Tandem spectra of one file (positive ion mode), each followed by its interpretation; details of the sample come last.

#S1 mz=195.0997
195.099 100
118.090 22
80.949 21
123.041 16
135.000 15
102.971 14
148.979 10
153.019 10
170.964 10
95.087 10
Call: Best ion formula, uncertain: C9H16NaO3+. A better scan would help confirm this. RT = 0.3 min

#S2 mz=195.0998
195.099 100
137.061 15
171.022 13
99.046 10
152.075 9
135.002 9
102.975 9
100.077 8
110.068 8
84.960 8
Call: Best ion formula, uncertain: C9H16NaO3+. A better scan would help confirm this. RT = 0.4 min

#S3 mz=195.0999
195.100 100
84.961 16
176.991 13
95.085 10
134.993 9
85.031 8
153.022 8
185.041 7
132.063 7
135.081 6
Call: Best ion formula, uncertain: C9H16NaO3+. A better scan would help confirm this. RT = 0.4 min

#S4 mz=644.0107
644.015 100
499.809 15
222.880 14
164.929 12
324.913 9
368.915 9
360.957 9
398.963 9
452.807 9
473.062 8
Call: Likely inorganic or metal-containing ion. (p = 0.65). RT = 0.4 min

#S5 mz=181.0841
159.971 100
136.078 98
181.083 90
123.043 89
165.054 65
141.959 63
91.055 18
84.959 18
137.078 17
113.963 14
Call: Likely inorganic or metal-containing ion. A better scan would help confirm this. (p = 0.77). RT = 0.5 min

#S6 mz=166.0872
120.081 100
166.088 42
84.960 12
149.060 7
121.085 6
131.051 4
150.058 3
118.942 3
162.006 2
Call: Tentatively Phenylalanine, NC(Cc1ccccc1)C(=O)O (C9H11NO2, [M+H]+). A better scan would help confirm this. (p = 0.58). RT = 0.5 min.
Possible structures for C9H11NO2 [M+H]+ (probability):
Phenylalanine, NC(Cc1ccccc1)C(=O)O 58%
not listed 42%
Fragment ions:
120.081 = C8H10N+ (loss of CH2O2)
149.060 = C9H9O2+ (loss of NH3)
166.088 = precursor

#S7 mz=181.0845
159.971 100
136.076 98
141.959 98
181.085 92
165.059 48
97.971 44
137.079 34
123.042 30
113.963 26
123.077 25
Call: Likely inorganic or metal-containing ion. A better scan would help confirm this. (p = 0.75). RT = 0.5 min

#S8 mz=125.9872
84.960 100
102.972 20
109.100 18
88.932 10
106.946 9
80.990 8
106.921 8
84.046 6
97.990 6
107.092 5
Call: Probably not a sample metabolite as such: magnesium adduct ion, MgC3H4NOS+. (p = 0.61). RT = 0.5 min

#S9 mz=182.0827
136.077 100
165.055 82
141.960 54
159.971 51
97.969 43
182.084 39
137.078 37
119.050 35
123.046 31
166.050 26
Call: Losses from the precursor: CH2O2 to 136.077. By mass alone: 136.077 C8H10NO+. RT = 0.5 min

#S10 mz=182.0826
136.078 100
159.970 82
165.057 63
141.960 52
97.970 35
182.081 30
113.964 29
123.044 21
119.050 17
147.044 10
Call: Losses from the precursor: NH3 to 165.057, CH2O2 to 136.078. RT = 0.5 min

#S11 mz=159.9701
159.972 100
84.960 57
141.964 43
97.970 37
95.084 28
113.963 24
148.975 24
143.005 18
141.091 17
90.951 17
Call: Likely inorganic or metal-containing ion. (p = 0.65). RT = 0.6 min

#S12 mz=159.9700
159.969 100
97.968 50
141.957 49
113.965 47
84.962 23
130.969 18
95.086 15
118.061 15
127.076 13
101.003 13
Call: Best ion formula, uncertain: C4H2NO4S+. RT = 0.6 min

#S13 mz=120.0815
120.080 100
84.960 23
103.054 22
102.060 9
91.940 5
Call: Ion formula C8H10N+; adduct and structure open. A better scan would help confirm this. RT = 0.6 min

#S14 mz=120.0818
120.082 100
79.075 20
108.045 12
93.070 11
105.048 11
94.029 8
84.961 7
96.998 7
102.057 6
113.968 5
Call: Losses from the precursor: HCN to 93.070. By mass alone: 93.070 C7H9+. RT = 0.6 min

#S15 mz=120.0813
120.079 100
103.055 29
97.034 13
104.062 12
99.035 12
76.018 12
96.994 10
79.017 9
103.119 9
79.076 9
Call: Losses from the precursor: NH3 to 103.055. By mass alone: 103.055 C8H7+. RT = 0.6 min

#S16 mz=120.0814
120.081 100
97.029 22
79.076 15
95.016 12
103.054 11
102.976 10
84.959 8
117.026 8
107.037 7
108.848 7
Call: Ion formula C8H10N+; adduct and structure open. A better scan would help confirm this. RT = 0.7 min

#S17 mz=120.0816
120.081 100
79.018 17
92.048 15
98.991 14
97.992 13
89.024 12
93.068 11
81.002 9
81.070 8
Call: Best ion formula, uncertain: C8H10N+. A better scan would help confirm this. RT = 0.7 min

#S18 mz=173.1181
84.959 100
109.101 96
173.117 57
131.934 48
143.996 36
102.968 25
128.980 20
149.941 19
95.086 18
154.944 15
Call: Best ion formula, uncertain: C9H17O3+. A better scan would help confirm this. Much of the strong signal is not assigned to this ion. RT = 0.7 min

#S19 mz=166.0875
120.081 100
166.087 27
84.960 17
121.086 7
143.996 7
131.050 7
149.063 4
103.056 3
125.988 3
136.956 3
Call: Losses from the precursor: CH2O2 to 120.081. By mass alone: 120.081 C8H10N+. RT = 0.7 min

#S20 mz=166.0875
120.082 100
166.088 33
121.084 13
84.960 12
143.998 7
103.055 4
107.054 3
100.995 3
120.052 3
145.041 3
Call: Losses from the precursor: CH2O2 to 120.082. By mass alone: 120.082 C8H10N+. RT = 0.8 min

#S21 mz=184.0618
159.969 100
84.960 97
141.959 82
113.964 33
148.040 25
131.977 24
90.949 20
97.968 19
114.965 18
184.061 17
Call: Not annotated. RT = 0.8 min

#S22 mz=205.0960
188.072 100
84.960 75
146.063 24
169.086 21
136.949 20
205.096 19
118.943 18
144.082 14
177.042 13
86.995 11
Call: Ion formula C11H13N2O2+; adduct and structure open. A better scan would help confirm this. Much of the strong signal is not assigned to this ion. RT = 0.8 min

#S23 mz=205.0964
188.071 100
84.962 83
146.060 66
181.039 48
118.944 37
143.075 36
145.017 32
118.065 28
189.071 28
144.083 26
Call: Best ion formula, uncertain: C11H13N2O2+. Much of the strong signal is not assigned to this ion. RT = 0.9 min

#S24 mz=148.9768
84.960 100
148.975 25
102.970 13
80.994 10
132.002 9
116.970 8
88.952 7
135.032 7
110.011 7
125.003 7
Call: Probably not a sample metabolite as such: iron adduct ion, FeC2H7NO3+. A better scan would help confirm this. (p = 0.94). RT = 0.9 min

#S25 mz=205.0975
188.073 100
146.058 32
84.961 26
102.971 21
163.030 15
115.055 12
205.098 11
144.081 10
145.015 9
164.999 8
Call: Ion C11H13N2O2+, likely [M+H]+ of C11H12N2O2; structure open. RT = 0.9 min

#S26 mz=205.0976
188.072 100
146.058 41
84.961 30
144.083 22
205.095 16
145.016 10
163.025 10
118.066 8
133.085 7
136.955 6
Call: Tentatively 2-(1H-indol-3-ylmethylamino)acetic acid, O=C(O)CNCc1c[nH]c2ccccc12 (C11H12N2O2, [M+H]+). (p = 0.60). RT = 0.9 min.
Possible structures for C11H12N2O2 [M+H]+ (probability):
2-(1H-indol-3-ylmethylamino)acetic acid, O=C(O)CNCc1c[nH]c2ccccc12 60%
Tryptophan, NC(Cc1c[nH]c2ccccc12)C(=O)O 12%
not listed 28%
Fragment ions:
118.066 = C8H8N+ (loss of C3H5NO2)
188.072 = C11H10NO2+ (loss of NH3)

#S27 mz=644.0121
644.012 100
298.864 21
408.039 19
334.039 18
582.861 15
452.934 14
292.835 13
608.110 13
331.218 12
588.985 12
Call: Likely inorganic or metal-containing ion. (p = 0.65). RT = 0.9 min

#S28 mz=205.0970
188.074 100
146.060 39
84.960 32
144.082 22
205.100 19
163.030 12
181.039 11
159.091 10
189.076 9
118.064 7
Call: Ion C11H13N2O2+, likely [M+H]+ of C11H12N2O2; structure open. RT = 0.9 min

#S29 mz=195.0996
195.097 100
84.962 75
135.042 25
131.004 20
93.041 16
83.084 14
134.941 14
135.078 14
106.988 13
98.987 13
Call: Losses from the precursor: C2H4O2 to 135.078. RT = 1.0 min

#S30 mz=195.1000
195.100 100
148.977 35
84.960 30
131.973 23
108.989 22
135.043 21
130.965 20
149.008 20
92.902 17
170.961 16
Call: Best ion formula, uncertain: C9H16NaO3+. This ion alone may not settle the call. Much of the strong signal is not assigned to this ion. RT = 1.0 min

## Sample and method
Organism or sample type: Homo sapiens
Instrument: maXis 4G
Preparation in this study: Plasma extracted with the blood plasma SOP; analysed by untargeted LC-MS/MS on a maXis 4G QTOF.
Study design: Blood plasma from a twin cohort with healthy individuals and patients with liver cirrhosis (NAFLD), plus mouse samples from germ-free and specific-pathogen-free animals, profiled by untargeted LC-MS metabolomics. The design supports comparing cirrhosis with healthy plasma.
Material: blood plasma
Clinical group: healthy
Study: Nobel twin study blood plasma
